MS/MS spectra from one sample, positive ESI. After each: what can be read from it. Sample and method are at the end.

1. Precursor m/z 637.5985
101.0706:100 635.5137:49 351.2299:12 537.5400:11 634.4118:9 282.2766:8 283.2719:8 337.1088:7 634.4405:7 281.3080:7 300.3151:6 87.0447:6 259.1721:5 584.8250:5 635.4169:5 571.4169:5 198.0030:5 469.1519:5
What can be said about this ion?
Reads as inorganic or metal-containing ion. This scan alone may not settle the call. Confidence 0.77. Retention time: 10.5 min.

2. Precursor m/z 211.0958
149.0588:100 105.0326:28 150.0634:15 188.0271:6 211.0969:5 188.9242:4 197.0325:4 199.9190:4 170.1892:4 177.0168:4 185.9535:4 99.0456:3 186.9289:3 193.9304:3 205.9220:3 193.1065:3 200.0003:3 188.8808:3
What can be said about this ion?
Likely 2-(2-Hydroxyethoxy)ethyl benzoate, O=C(OCCOCCO)c1ccccc1 (C11H14O4, [M+H]+). Likely class: Benzene and substituted derivatives. This scan alone may not settle the call. Confidence 0.72. Retention time: 11.4 min.
Structure candidates for C11H14O4 [M+H]+, most likely first: 0.72 2-(2-Hydroxyethoxy)ethyl benzoate, O=C(OCCOCCO)c1ccccc1 | 0.28 none of these

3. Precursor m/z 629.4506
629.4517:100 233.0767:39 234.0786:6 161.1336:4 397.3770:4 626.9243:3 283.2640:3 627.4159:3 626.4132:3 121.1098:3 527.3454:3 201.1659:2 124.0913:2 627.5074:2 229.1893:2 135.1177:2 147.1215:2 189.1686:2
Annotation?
Ion formula probably C37H61N2O6+. This scan alone may not settle the call. Confidence 0.78. Retention time: 10.8 min.

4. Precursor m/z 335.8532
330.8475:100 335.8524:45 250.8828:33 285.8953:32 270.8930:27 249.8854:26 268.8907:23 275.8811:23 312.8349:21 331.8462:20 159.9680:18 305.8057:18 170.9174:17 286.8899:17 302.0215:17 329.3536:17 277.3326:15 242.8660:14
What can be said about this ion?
Reads as inorganic or metal-containing ion. Confidence 0.65. Retention time: 11.3 min.

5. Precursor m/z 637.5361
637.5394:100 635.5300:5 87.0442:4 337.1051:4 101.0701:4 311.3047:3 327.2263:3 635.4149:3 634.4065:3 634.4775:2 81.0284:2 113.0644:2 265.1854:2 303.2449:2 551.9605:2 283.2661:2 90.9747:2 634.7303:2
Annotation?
Reads as inorganic or metal-containing ion. This scan alone may not settle the call. Confidence 0.73. Retention time: 10.8 min.

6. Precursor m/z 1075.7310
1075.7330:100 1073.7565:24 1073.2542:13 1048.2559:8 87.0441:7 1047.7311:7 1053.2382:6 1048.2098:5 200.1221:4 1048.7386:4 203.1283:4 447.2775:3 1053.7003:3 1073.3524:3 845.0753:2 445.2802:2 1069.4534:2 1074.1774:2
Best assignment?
Mass differences fit CO to 1047.7311. By mass alone: 87.0441 C4H7O2+. No confident formula. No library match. Retention time: 10.7 min.

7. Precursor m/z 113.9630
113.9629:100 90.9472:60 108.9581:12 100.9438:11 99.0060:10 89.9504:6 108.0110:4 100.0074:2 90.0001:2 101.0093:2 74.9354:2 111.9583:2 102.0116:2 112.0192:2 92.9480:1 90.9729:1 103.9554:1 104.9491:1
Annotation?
Reads as inorganic or metal-containing ion. Confidence 0.80. Retention time: 11.1 min.

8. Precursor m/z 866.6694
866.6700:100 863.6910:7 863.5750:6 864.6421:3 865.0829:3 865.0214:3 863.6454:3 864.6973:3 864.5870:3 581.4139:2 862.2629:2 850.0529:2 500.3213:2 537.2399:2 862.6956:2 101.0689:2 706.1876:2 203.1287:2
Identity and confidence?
Ion formula probably C48H93NNaO10+. Another ion of the same compound would help confirm this. Retention time: 10.6 min.

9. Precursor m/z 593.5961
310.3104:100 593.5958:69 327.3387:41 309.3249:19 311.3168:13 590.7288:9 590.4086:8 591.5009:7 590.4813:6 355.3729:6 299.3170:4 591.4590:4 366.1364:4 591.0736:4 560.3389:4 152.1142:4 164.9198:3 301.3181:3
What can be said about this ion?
[M+H]+ of C38H76N2O2; a weak lead is CCCCCCCCCCCCCCCCCC(=O)NCCNC(=O)CCCCCCCCCCCCCCCCC or something close to it. This scan alone may not settle the call. Confidence 0.62. Retention time: 10.9 min.
Structure candidates for C38H76N2O2 [M+H]+, most likely first: 0.62 CCCCCCCCCCCCCCCCCC(=O)NCCNC(=O)CCCCCCCCCCCCCCCCC | 0.07 CC(C)CCCCCCCCCCCCCCC(=O)NCCNC(=O)CCCCCCCCCCCCCCC(C)C | 0.31 none of these

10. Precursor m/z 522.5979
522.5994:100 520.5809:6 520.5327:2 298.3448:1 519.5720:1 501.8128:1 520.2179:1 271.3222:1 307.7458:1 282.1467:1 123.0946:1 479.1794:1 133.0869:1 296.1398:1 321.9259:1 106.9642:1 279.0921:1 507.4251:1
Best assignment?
Ion formula probably C36H76N+. Retention time: 11.0 min.

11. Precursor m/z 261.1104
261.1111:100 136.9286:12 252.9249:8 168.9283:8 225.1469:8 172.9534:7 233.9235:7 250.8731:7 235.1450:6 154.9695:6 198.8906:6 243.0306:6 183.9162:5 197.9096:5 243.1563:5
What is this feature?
Ion formula probably C15H17O4+. This scan alone may not settle the call. Retention time: 11.5 min.

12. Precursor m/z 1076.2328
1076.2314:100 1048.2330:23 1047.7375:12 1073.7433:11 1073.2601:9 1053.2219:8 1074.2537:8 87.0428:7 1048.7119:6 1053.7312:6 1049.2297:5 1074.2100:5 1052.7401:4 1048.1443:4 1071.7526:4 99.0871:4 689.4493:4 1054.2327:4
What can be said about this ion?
Mass differences fit CO to 1048.2330. No confident formula. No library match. Retention time: 10.7 min.

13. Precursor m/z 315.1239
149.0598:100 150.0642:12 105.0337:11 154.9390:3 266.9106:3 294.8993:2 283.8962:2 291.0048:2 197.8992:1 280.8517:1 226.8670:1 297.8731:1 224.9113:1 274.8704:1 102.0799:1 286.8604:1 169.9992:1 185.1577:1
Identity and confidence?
Likely Diethylene glycol dibenzoate, O=C(OCCOCCOC(=O)c1ccccc1)c1ccccc1 (C18H18O5, [M+H]+). This scan alone may not settle the call. Confidence 0.78. Retention time: 11.3 min.
Structure candidates for C18H18O5 [M+H]+, most likely first: 0.78 Diethylene glycol dibenzoate, O=C(OCCOCCOC(=O)c1ccccc1)c1ccccc1 | 0.22 none of these

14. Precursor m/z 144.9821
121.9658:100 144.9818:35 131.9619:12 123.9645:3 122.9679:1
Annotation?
Reads as inorganic or metal-containing ion. Confidence 0.80. Retention time: 11.0 min.

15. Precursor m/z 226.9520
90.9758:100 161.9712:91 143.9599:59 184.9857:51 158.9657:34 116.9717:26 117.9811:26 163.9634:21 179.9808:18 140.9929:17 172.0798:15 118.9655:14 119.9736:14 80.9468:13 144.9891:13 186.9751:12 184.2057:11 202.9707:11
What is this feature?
Reads as inorganic or metal-containing ion. Confidence 0.80. Retention time: 11.1 min.

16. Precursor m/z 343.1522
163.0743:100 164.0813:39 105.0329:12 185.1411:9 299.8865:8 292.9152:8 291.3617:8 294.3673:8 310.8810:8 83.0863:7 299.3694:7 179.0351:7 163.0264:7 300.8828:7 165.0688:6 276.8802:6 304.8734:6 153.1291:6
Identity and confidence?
[M+H]+ of C20H22O5; a weak lead is Di(propylene glycol) dibenzoate, CC(COCC(C)OC(=O)c1ccccc1)OC(=O)c1ccccc1 or something close to it. Confidence 0.58. Retention time: 11.3 min.
Structure candidates for C20H22O5 [M+H]+, most likely first: 0.31 Di(propylene glycol) dibenzoate, CC(COCC(C)OC(=O)c1ccccc1)OC(=O)c1ccccc1 | 0.69 none of these

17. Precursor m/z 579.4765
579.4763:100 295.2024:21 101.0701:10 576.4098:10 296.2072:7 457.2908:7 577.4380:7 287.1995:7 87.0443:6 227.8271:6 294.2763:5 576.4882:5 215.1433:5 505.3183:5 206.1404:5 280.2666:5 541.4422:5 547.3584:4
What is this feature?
By mass alone: 101.0701 C4H9N2O+, 87.0443 C4H7O2+. No confident formula. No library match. Retention time: 10.6 min.

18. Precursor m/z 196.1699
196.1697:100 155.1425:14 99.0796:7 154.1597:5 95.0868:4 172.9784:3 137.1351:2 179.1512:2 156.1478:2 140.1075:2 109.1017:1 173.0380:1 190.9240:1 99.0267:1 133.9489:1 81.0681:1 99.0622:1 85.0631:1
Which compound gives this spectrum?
Mass differences fit C2H2O to 154.1597, C4H8 to 140.1075. The ion is C12H22NO+. This scan alone may not settle the call. Confidence 0.96. Retention time: 11.0 min.

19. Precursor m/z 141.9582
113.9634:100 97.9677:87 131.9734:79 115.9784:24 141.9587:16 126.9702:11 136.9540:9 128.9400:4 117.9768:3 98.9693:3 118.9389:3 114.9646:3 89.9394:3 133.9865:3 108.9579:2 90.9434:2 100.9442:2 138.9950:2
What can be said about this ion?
Reads as inorganic or metal-containing ion. Confidence 0.80. Retention time: 11.2 min.

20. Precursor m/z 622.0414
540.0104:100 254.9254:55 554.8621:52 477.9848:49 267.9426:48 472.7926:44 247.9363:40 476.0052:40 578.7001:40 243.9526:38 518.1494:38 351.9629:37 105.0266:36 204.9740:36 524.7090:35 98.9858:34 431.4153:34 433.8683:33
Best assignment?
Reads as inorganic or metal-containing ion. Confidence 0.65. Retention time: 11.3 min.

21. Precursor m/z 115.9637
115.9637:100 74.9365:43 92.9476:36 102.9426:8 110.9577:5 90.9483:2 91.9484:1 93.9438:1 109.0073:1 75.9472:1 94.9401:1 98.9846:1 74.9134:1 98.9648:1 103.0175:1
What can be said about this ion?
Reads as inorganic or metal-containing ion. Confidence 0.80. Retention time: 11.1 min.

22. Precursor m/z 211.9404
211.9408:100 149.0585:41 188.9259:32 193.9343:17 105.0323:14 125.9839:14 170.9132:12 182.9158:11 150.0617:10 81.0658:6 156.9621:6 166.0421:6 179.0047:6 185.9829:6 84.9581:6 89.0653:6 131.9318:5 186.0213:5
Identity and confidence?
Ion formula probably C3H3NO6PS+. This scan alone may not settle the call. Retention time: 11.2 min.

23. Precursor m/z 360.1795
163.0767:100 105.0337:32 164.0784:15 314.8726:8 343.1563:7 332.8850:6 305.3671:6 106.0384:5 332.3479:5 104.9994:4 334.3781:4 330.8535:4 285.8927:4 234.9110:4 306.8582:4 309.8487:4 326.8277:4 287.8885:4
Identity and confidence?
The ion is C20H26NO5+. This scan alone may not settle the call. Retention time: 11.4 min.

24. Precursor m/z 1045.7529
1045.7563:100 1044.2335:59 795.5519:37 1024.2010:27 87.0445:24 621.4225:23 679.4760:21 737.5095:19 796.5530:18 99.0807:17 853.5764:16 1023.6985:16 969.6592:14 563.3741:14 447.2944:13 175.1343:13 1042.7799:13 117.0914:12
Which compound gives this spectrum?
By mass alone: 117.0914 C6H13O2+, 99.0807 C6H11O+, 87.0445 C4H7O2+. No confident formula. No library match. Retention time: 10.5 min.

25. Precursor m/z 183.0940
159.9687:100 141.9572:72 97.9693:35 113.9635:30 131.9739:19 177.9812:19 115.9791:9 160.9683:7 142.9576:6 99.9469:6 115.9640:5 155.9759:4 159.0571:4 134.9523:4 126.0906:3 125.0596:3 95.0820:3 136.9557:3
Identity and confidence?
Reads as inorganic or metal-containing ion. Confidence 0.80. Retention time: 11.5 min.

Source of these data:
Sample origin: Homo sapiens
Instrument: maXis
Material: feces
Dataset: Danone fermentation study
Keywords: fecal, fermentation, fermented foods
